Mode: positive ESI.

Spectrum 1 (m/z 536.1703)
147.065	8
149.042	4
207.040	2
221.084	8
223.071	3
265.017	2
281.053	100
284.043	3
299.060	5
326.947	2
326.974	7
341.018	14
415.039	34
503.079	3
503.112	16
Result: Reads as siloxane background ion. RT 366 s.

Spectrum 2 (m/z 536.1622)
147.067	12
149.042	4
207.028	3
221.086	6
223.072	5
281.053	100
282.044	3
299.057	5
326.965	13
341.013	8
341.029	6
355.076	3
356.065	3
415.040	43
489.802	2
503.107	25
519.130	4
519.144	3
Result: Reads as siloxane background ion. RT 133 s.

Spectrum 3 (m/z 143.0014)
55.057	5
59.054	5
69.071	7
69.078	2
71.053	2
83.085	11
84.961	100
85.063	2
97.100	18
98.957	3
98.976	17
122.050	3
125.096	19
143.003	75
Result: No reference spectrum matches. No formula scored well. RT 505 s.

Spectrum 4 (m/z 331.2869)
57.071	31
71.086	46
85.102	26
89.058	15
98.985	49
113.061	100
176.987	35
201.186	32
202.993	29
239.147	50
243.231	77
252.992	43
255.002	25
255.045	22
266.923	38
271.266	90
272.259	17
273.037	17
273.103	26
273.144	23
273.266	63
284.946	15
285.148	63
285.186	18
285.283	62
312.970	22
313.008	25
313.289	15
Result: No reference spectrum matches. No formula scored well. Mass differences fit CH2O2 to 285.283, C2H4O2 to 271.266. By mass alone: 113.061 C6H9O2+, 85.102 C6H13+, 71.086 C5H11+, 57.071 C4H9+. RT 402 s.

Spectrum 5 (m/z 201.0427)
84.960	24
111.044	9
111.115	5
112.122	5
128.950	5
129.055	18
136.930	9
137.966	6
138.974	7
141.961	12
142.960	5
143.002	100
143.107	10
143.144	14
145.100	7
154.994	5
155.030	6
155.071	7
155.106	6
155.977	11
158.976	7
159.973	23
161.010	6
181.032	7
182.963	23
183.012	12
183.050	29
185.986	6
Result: Reads as metal adduct ion. RT 227 s.

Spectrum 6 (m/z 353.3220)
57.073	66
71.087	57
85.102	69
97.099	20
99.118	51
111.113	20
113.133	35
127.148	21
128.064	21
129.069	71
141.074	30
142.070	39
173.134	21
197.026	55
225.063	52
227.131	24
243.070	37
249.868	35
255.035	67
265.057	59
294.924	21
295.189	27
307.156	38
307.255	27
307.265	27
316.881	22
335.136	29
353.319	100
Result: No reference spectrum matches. No formula scored well. By mass alone: 173.134 C13H17+, 127.148 C9H19+, 113.133 C8H17+, 99.118 C7H15+, 85.102 C6H13+, 71.087 C5H11+. RT 199 s.

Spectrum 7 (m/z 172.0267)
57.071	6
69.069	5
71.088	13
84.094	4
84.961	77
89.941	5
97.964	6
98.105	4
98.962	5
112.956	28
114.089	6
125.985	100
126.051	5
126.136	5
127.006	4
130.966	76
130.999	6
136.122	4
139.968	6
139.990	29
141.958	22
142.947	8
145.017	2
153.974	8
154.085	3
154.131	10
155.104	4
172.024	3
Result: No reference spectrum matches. No formula scored well. Mass differences fit C2H6O to 125.985. RT 510 s.

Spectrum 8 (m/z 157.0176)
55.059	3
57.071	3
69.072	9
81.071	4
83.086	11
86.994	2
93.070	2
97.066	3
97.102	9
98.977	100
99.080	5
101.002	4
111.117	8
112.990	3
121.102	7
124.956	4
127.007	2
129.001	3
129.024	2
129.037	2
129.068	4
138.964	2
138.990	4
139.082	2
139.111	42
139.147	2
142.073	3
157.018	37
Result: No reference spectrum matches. No formula scored well. RT 510 s.

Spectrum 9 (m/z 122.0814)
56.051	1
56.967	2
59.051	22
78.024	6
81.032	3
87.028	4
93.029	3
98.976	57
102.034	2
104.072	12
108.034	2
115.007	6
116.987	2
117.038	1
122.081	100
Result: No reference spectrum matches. No formula scored well. Mass differences fit H2O to 104.072. By mass alone: 104.072 C4H10NO2+. RT 513 s.

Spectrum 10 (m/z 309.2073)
57.073	4
121.065	3
137.094	6
165.093	21 <C10H13O2+>
175.151	8
179.102	4
180.113	7
193.158	32
195.096	4
205.152	5
208.182	8
220.183	7
221.083	17
221.154	100 <C14H21O2+ (loss of C4H8O2)>
225.167	4
236.176	5
251.089	4
251.170	5
254.869	19
258.865	8
262.984	5
263.064	4
272.872	14
272.887	7
290.893	6
290.911	4
291.062	4
309.205	39 <precursor>
Result: Likely formula C18H28O4 ([M+H]+, ion C18H29O4+). RT 478 s.

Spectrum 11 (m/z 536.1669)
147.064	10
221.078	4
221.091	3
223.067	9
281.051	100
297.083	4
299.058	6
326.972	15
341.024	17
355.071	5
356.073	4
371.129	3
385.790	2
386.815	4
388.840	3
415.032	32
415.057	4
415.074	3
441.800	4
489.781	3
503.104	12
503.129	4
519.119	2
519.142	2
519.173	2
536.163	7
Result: Reads as siloxane background ion. RT 66 s.

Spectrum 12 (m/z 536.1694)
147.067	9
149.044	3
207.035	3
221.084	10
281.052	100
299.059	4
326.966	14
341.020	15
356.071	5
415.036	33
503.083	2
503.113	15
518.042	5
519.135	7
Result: Reads as siloxane background ion. RT 296 s.

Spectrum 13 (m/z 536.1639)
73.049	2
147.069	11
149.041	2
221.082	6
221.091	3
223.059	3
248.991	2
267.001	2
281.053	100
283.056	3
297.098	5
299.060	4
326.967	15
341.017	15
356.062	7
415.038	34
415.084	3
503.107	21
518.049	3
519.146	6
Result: Reads as siloxane background ion. RT 492 s.

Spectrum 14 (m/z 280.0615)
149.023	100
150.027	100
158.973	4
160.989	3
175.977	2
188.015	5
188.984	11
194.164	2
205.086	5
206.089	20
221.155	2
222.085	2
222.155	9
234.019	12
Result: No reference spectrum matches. Tentative formulas, best first: C8H14N3O6S+ 0.24. Mass differences fit C2H6O to 234.019. RT 232 s.

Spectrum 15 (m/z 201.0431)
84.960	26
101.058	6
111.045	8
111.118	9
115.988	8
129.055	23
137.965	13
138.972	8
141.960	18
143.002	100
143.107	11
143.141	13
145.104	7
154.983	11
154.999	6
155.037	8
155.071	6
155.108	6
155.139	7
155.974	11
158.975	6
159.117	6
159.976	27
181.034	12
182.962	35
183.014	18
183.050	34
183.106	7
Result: Reads as metal adduct ion. RT 465 s.

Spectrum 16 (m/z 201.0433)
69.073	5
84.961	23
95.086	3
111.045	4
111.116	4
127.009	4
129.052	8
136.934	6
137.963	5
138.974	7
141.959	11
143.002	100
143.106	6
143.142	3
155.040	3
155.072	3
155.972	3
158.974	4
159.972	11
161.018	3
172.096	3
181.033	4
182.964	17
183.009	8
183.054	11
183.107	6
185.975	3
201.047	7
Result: Reads as metal adduct ion. RT 498 s.

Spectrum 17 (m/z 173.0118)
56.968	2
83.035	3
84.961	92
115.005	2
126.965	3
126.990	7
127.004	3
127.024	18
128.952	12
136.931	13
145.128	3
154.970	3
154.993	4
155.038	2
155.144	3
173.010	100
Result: Reads as inorganic or metal-containing ion. RT 514 s.

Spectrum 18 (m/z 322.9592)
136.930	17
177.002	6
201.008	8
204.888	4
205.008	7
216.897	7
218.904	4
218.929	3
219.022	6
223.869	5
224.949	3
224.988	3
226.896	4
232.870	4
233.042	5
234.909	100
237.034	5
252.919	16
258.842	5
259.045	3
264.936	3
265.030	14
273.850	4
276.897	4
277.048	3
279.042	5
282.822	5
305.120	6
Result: Reads as inorganic or metal-containing ion. RT 32 s.

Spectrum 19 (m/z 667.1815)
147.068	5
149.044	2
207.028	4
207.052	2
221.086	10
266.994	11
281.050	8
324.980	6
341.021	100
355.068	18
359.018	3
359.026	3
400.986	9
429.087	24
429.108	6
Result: Reads as siloxane background ion. RT 93 s.

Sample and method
Mass spectrometer: TripleTOF 5600
Sample metadata: run type: blank; method: TripleTOF 5600+ positive, Phenyl-Hexyl nanoLC
Data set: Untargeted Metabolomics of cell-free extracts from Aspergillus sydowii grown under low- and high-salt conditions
Keywords: untargeted metabolomics, exometabolome, aspergillus
Repository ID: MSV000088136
